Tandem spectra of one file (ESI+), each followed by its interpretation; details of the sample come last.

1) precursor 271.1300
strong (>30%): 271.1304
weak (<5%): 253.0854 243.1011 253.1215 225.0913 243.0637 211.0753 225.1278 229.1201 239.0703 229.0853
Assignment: The ion is C15H20NaO3+. This ion alone may not settle the call. It comes off at 6.2 min.

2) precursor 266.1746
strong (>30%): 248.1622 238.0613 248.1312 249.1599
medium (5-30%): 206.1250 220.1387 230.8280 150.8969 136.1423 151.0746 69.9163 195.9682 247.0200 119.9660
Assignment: The ion is C15H24NO3+. This scan alone may not settle the call. It comes off at 6.2 min.

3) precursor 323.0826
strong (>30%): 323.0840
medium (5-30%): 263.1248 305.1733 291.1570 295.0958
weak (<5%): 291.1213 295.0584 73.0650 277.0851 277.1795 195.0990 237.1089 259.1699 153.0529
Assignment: Small ions: 73.0650 C4H9O+. It comes off at 6.2 min.

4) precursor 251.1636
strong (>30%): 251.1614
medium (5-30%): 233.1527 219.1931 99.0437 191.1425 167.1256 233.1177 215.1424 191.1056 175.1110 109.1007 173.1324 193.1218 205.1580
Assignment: Neutral losses: H2O to 233.1527, 2 H2O to 215.1424, CH2O2 to 205.1580, C2H4O2 to 191.1425. Small ions: 173.1324 C13H17+, 109.1007 C8H13+, 99.0437 C5H7O2+. It comes off at 6.3 min.

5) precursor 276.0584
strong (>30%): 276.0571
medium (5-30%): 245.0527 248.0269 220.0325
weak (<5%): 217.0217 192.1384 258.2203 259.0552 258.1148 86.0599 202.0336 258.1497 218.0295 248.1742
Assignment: Candidate ion formulas, none certain: C10H11N3NaO5+ (score 0.09, explains 63%). Neutral losses: C2H4 to 248.0269. Small ions: 86.0599 C4H8NO+. It comes off at 6.3 min.

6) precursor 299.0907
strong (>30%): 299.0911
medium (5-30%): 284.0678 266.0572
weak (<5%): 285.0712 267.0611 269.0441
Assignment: [M+H]+ of C17H14O5; probably 5-hydroxy-6,7-dimethoxyflavone, COc1cc2oc(-c3ccccc3)cc(=O)c2c(O)c1OC or a near isomer. It comes off at 6.7 min.
Assigned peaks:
  266.0572 = C16H10O4+•
  269.0441 = C15H9O5+ loss of C2H6
  284.0678 = C16H12O5+•
  299.0911 = precursor
Structure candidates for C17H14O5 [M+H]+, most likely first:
  0.27 5-hydroxy-6,7-dimethoxyflavone, COc1cc2oc(-c3ccccc3)cc(=O)c2c(O)c1OC
  0.73 none of these

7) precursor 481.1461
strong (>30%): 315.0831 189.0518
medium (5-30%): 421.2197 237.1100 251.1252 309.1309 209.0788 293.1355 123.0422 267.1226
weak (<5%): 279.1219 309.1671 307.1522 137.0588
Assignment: Ion C24H26NaO9+, likely [M+Na]+ of C24H26O9; structure open. It comes off at 6.9 min.
Assigned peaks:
  123.0422 = C5H8NaO2+
  137.0588 = C8H9O2+
  189.0518 = C9H10NaO3+
  209.0788 = C9H14NaO4+
  237.1100 = C11H18NaO4+
  251.1252 = C12H20NaO4+
  267.1226 = C14H19O5+
  279.1219 = C15H19O5+
  307.1522 = C17H23O5+
  315.0831 = C15H16NaO6+
Structure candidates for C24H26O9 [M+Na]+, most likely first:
  0.11 COc1cc(C(C)=O)ccc1OC1OC(COC(=O)C=Cc2ccccc2)C(O)C(O)C1O
  0.89 none of these

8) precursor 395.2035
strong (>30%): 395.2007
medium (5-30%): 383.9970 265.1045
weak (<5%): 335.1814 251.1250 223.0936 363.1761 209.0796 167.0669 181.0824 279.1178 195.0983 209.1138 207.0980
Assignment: Best ion formula, uncertain: C19H32NaO7+. This ion alone may not settle the call. It comes off at 6.9 min.
Assigned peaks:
  167.0669 = C7H12NaO3+
  181.0824 = C8H14NaO3+
  195.0983 = C9H16NaO3+
  207.0980 = C10H16NaO3+
  209.0796 = C11H13O4+
  209.1138 = C10H18NaO3+
  223.0936 = C10H16NaO4+
  251.1250 = C12H20NaO4+
  265.1045 = C12H18NaO5+
  335.1814 = C17H28NaO5+ loss of C2H4O2
  363.1761 = C18H28NaO6+ loss of CH4O
  395.2007 = precursor

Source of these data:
Source given for the study: environmental samples
Instrument: LTQ Orbitrap Elite
This injection: material: sea spray aerosol on filter
Data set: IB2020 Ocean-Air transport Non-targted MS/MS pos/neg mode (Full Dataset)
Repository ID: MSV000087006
